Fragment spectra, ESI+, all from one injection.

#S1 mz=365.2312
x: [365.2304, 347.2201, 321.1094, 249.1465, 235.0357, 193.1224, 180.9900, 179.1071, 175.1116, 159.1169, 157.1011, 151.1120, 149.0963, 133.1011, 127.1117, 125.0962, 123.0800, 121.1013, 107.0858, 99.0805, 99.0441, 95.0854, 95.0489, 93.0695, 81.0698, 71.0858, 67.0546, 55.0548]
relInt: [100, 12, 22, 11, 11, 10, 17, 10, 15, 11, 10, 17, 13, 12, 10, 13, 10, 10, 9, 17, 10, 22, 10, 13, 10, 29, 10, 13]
ion: ["precursor", null, null, null, null, "C12H17O2+", null, "C11H15O2+", "C12H15O+", "C12H15+", "C12H13+", "C10H15O+", "C10H13O+", "C10H13+", "C8H15O+", "C8H13O+", "C8H11O+", "C9H13+", "C8H11+", "C6H11O+", "C5H7O2+", "C7H11+", "C6H7O+", "C7H9+", "C6H9+", "C5H11+", "C5H7+", "C4H7+"]
What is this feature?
Best ion formula, uncertain: C21H33O5+. Estimated probability 0.81. Eluted at 5.4 min.

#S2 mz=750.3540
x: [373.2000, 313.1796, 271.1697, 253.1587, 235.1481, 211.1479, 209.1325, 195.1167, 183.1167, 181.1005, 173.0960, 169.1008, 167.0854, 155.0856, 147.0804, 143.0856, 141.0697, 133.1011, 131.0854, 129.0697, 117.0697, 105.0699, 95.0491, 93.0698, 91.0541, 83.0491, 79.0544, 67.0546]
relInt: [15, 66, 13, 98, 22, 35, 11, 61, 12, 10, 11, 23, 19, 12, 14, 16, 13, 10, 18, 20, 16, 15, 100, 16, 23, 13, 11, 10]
ion: ["C22H29O5+", "C20H25O3+", "C18H23O2+", "C18H21O+", "C18H19+", "C16H19+", "C16H17+", "C15H15+", "C14H15+", "C14H13+", "C12H13O+", "C13H13+", "C13H11+", "C12H11+", "C10H11O+", "C11H11+", "C11H9+", "C10H13+", "C10H11+", "C10H9+", "C9H9+", "C8H9+", "C6H7O+", "C7H9+", "C7H7+", "C5H7O+", "C6H7+", "C5H7+"]
Best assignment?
C34H56NO17+; most likely C34H52O17 as [M+NH4]+. No structure assigned. Estimated probability 0.75. Eluted at 5.2 min.

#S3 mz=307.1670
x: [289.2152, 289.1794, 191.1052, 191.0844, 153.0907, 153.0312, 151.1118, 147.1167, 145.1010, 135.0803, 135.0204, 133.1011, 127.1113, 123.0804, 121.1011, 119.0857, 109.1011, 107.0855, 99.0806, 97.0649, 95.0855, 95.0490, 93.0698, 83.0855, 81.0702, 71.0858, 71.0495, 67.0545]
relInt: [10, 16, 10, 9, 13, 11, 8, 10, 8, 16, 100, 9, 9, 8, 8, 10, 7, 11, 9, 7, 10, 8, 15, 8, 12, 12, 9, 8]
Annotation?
Low-mass fragments fit 151.1118 C10H15O+, 147.1167 C11H15+, 145.1010 C11H13+, 135.0803 C9H11O+, 133.1011 C10H13+, 127.1113 C8H15O+, 123.0804 C8H11O+, 121.1011 C9H13+, 119.0857 C9H11+, 109.1011 C8H13+, 107.0855 C8H11+, 99.0806 C6H11O+, 97.0649 C6H9O+, 95.0855 C7H11+, 95.0490 C6H7O+, 93.0698 C7H9+, 83.0855 C6H11+, 81.0702 C6H9+, 71.0858 C5H11+, 71.0495 C4H7O+, 67.0545 C5H7+. Eluted at 5.3 min.

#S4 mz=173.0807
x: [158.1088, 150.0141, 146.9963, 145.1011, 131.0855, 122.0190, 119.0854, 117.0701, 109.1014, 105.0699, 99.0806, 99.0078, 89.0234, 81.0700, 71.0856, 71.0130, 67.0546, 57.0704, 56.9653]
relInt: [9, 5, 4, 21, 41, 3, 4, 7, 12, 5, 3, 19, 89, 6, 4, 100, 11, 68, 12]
ion: [null, null, null, null, null, null, null, null, null, null, null, "C4H3O3+ loss of C4H10O", "C3H5O3+ loss of C5H8O", "C6H9+ loss of C2H4O4", null, "C3H3O2+", "C5H7+", "C4H9+", null]
Identity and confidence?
C8H13O4+; most likely C8H12O4 as [M+H]+. No structure assigned. Estimated probability 0.84. Eluted at 5.2 min.

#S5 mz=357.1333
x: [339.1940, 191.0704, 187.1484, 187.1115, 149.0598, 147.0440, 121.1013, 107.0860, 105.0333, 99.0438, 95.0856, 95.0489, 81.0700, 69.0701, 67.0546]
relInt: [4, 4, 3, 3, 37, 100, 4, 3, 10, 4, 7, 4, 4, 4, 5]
ion: [null, "C11H11O3+", null, null, "C9H9O2+", "C9H7O2+", null, null, "C7H5O+", "C5H7O2+", "C7H11+", null, null, null, "C5H7+"]
Identity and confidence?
C20H21O6+; most likely C20H20O6 as [M+H]+. No structure assigned. Estimated probability 0.85. Eluted at 5.4 min.

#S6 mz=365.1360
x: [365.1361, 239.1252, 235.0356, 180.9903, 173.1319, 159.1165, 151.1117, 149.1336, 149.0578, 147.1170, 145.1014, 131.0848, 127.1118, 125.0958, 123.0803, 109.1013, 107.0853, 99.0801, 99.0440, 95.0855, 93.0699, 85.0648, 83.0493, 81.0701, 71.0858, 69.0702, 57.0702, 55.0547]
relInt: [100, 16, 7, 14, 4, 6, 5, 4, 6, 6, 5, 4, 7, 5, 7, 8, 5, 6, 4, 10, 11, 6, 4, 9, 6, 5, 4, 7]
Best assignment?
Low-mass fragments fit 173.1319 C13H17+, 159.1165 C12H15+, 151.1117 C10H15O+, 147.1170 C11H15+, 145.1014 C11H13+, 127.1118 C8H15O+, 125.0958 C8H13O+, 123.0803 C8H11O+, 109.1013 C8H13+, 107.0853 C8H11+, 99.0801 C6H11O+, 99.0440 C5H7O2+, 95.0855 C7H11+, 93.0699 C7H9+, 85.0648 C5H9O+, 83.0493 C5H7O+, 81.0701 C6H9+, 71.0858 C5H11+, 69.0702 C5H9+, 57.0702 C4H9+, 55.0547 C4H7+. Eluted at 5.3 min.

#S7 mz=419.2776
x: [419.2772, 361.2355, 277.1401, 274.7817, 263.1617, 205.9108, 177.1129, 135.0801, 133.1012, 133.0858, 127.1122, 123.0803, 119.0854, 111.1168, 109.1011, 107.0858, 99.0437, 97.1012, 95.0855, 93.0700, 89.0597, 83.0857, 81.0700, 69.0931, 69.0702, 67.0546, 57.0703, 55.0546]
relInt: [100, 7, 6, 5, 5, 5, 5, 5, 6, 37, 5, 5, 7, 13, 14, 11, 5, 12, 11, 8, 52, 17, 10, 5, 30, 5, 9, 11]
ion: ["precursor", "C20H34NaO4+ loss of C3H6O", "C14H22NaO4+", null, "C14H24NaO3+", null, null, "C9H11O+", "C10H13+", null, "C8H15O+", "C8H11O+", "C9H11+", "C8H15+", "C8H13+", "C8H11+", "C5H7O2+", "C7H13+", "C7H11+", "C7H9+", null, "C6H11+", "C6H9+", null, "C5H9+", "C5H7+", "C4H9+", "C4H7+"]
Identity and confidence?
Best ion formula, uncertain: C23H40NaO5+. This scan alone may not settle the call. Estimated probability 0.82. Eluted at 5.3 min.

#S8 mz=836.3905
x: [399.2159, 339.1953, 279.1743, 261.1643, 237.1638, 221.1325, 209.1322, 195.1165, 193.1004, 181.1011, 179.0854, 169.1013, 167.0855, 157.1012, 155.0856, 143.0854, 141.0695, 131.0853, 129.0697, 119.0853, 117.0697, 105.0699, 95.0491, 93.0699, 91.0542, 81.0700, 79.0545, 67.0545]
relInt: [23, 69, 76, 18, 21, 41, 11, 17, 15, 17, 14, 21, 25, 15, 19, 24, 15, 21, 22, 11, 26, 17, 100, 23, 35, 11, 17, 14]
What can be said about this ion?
Low-mass fragments fit 169.1013 C13H13+, 157.1012 C12H13+, 155.0856 C12H11+, 143.0854 C11H11+, 141.0695 C11H9+, 131.0853 C10H11+, 129.0697 C10H9+, 119.0853 C9H11+, 117.0697 C9H9+, 105.0699 C8H9+, 95.0491 C6H7O+, 93.0699 C7H9+, 91.0542 C7H7+, 81.0700 C6H9+, 79.0545 C6H7+, 67.0545 C5H7+. Often a marker: 91.0542 (benzyl or tropylium); isomers are possible. Eluted at 5.4 min.

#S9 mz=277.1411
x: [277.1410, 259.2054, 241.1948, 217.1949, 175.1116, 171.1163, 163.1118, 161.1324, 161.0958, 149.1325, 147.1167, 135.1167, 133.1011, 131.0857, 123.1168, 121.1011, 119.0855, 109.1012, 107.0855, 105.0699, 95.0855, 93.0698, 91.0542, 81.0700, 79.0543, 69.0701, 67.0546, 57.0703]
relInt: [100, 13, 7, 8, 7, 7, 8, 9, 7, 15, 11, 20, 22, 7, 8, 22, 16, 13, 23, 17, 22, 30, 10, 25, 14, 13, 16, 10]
ion: ["precursor", null, null, null, "C12H15O+", "C13H15+", "C11H15O+", "C12H17+", "C11H13O+", "C11H17+", "C11H15+", "C10H15+", "C10H13+", "C10H11+", "C9H15+", "C9H13+", "C9H11+", "C8H13+", "C8H11+", "C8H9+", "C7H11+", "C7H9+", "C7H7+", "C6H9+", "C6H7+", "C5H9+", "C5H7+", "C4H9+"]
Which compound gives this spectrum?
C14H22NaO4+; most likely C14H22O4 as [M+Na]+. No structure assigned. Estimated probability 0.79. Eluted at 5.3 min.

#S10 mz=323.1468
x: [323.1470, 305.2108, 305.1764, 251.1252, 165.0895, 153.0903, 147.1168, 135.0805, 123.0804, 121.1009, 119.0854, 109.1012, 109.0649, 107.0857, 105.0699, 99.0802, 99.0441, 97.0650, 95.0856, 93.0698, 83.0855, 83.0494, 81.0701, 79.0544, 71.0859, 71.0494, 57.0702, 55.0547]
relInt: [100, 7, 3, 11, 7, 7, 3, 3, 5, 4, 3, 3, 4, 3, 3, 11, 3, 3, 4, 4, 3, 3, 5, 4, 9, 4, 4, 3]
ion: ["precursor", null, null, "C12H20NaO4+ loss of C3H4O2", null, "C9H13O2+", "C11H15+", "C9H11O+", "C8H11O+", "C9H13+", "C9H11+", "C8H13+", "C7H9O+", "C8H11+", "C8H9+", "C6H11O+", "C5H7O2+", "C6H9O+", "C7H11+", "C7H9+", "C6H11+", "C5H7O+", "C6H9+", "C6H7+", "C5H11+", "C4H7O+", "C4H9+", "C4H7+"]
Annotation?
Best ion formula, uncertain: C15H24NaO6+. This ion alone may not settle the call. Estimated probability 0.87. Eluted at 5.3 min.

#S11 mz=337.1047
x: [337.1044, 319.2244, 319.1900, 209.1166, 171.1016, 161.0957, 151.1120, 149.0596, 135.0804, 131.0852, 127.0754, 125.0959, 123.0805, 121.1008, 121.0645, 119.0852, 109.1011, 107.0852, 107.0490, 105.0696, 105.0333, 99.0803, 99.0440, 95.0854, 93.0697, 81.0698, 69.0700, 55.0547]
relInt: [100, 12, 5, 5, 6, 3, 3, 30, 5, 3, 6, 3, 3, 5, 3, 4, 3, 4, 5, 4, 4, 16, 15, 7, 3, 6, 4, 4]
ion: ["precursor", null, null, null, null, "C11H13O+", "C10H15O+", "C9H9O2+", "C9H11O+", "C10H11+", "C7H11O2+", "C8H13O+", "C8H11O+", "C9H13+", "C8H9O+", "C9H11+", "C8H13+", "C8H11+", "C7H7O+", "C8H9+", "C7H5O+", "C6H11O+", "C5H7O2+", "C7H11+", "C7H9+", "C6H9+", "C5H9+", "C4H7+"]
Annotation?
Best ion formula, uncertain: C18H18NaO5+. Estimated probability 0.59. Eluted at 5.2 min.

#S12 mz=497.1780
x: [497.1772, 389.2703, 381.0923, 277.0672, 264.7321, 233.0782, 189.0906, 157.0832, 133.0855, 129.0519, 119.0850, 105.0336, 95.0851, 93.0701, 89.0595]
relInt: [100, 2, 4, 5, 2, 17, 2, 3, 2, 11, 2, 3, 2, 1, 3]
ion: ["precursor", null, null, "C12H14NaO6+", null, "C11H14NaO4+", "C12H13O2+", "C6H14NaO3+", "C6H13O3+", "C4H10NaO3+", "C9H11+", "C7H5O+", "C7H11+", "C7H9+", "C4H9O2+"]
What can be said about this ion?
C25H30NaO9+; most likely C25H30O9 as [M+Na]+. No structure assigned. Estimated probability 0.72. Eluted at 5.4 min.

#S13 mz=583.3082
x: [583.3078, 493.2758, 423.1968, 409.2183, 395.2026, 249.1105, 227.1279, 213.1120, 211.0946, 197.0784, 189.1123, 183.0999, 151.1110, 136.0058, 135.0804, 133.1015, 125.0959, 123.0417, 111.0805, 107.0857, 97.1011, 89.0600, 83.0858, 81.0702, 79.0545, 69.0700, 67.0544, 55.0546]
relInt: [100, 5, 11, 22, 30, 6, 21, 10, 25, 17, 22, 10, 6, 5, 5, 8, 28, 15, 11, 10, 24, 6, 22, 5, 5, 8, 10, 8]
ion: ["precursor", "C25H42NaO8+ loss of C3H6O3", null, "C20H34NaO7+", "C19H32NaO7+", "C12H18NaO4+", "C12H19O4+", "C11H17O4+", "C9H16NaO4+", "C8H14NaO4+", "C9H17O4+", "C8H16NaO3+", "C10H15O+", null, "C9H11O+", "C10H13+", "C8H13O+", "C5H8NaO2+", "C7H11O+", "C8H11+", "C7H13+", "C4H9O2+", "C6H11+", "C6H9+", "C6H7+", "C5H9+", "C5H7+", "C4H7+"]
What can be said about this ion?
Best ion formula, uncertain: C28H48NaO11+. Estimated probability 0.57. Eluted at 5.3 min.

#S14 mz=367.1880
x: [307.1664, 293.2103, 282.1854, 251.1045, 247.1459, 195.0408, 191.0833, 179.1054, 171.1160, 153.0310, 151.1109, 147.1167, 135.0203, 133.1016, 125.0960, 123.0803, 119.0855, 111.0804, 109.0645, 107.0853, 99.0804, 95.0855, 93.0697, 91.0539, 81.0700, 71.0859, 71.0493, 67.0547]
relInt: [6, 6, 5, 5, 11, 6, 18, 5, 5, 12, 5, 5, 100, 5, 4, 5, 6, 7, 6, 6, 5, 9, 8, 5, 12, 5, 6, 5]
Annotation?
Low-mass fragments fit 133.1016 C10H13+, 123.0803 C8H11O+, 119.0855 C9H11+, 111.0804 C7H11O+, 109.0645 C7H9O+, 107.0853 C8H11+, 95.0855 C7H11+, 93.0697 C7H9+, 81.0700 C6H9+, 71.0493 C4H7O+. Ranked ion formulas (unconfirmed): C21H28NaO4+ (score 0.08, explains 81%). Eluted at 5.3 min.

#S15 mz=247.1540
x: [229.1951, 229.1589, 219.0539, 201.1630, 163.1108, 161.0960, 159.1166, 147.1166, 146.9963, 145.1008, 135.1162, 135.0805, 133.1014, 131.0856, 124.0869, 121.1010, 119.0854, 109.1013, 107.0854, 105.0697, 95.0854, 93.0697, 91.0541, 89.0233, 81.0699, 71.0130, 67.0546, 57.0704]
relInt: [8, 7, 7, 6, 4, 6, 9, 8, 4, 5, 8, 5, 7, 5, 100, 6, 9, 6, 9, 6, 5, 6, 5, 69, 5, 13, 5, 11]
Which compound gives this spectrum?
C12H23O5+; most likely C12H22O5 as [M+H]+. No structure assigned. Eluted at 5.2 min.

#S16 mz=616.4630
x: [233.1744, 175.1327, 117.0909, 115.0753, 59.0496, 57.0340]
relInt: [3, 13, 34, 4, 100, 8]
ion: [null, "C9H19O3+", "C6H13O2+", null, "C3H7O+", "C3H5O+"]
Which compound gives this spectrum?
[M+NH4]+ of C30H62O11, probably PPG (10), CC(O)COC(C)COC(C)COC(C)COC(C)COC(C)COC(C)COC(C)COC(C)COC(C)CO. Likely class: Organooxygen compounds. Estimated probability 0.81. Eluted at 5.2 min.
Structure candidates for C30H62O11 [M+NH4]+, most likely first: PPG (10), CC(O)COC(C)COC(C)COC(C)COC(C)COC(C)COC(C)COC(C)COC(C)COC(C)CO (81%) | CC(O)COC(C)COC(C)COC(C)COC(C)COCC(C)OCC(C)OCC(C)OCC(C)OCC(C)O (6%) | not listed (13%)

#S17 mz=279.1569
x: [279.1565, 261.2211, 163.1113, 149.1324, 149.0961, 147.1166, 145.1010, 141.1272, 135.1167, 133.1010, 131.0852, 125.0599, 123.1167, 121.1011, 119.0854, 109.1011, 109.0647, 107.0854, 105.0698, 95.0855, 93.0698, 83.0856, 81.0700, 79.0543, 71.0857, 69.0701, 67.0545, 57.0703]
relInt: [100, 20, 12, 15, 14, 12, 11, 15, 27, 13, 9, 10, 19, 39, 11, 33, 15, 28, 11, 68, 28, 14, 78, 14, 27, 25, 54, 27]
ion: ["precursor", null, "C11H15O+", "C11H17+", "C10H13O+", "C11H15+", "C11H13+", "C9H17O+", "C10H15+", "C10H13+", "C10H11+", "C7H9O2+", "C9H15+", "C9H13+", "C9H11+", "C8H13+", "C7H9O+", "C8H11+", "C8H9+", "C7H11+", "C7H9+", "C6H11+", "C6H9+", "C6H7+", "C5H11+", "C5H9+", "C5H7+", "C4H9+"]
Annotation?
Best ion formula, uncertain: C14H24NaO4+. Estimated probability 0.59. Eluted at 5.3 min.

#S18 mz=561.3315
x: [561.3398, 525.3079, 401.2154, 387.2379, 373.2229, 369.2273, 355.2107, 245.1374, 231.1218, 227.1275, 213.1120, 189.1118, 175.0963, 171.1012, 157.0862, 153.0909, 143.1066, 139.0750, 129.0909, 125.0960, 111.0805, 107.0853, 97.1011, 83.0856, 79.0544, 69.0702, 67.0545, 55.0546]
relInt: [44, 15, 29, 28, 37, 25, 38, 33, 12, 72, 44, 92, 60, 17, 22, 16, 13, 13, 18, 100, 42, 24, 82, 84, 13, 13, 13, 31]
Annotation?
Low-mass fragments fit 171.1012 C9H15O3+, 157.0862 C8H13O3+, 143.1066 C8H15O2+, 129.0909 C7H13O2+, 125.0960 C8H13O+, 111.0805 C7H11O+, 107.0853 C8H11+, 97.1011 C7H13+, 83.0856 C6H11+, 79.0544 C6H7+, 69.0702 C5H9+, 67.0545 C5H7+, 55.0546 C4H7+. Eluted at 5.3 min.

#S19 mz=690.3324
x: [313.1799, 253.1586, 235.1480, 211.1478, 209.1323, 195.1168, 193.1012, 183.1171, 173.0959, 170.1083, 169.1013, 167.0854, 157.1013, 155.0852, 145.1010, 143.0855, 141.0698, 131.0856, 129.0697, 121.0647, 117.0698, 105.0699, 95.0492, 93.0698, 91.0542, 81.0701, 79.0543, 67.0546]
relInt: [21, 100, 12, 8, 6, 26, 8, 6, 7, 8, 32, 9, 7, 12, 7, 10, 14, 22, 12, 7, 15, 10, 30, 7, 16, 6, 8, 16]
ion: ["C20H25O3+", "C18H21O+", "C18H19+", "C16H19+", "C16H17+", "C15H15+", "C15H13+", "C14H15+", "C12H13O+", null, "C13H13+", "C13H11+", "C12H13+", "C12H11+", "C11H13+", "C11H11+", "C11H9+", "C10H11+", "C10H9+", "C8H9O+", "C9H9+", "C8H9+", "C6H7O+", "C7H9+", "C7H7+", "C6H9+", "C6H7+", "C5H7+"]
Which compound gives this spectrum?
C32H52NO15+; most likely C32H48O15 as [M+NH4]+. No structure assigned. Estimated probability 0.82. Eluted at 5.3 min.

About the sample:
Instrument: Q Exactive
Run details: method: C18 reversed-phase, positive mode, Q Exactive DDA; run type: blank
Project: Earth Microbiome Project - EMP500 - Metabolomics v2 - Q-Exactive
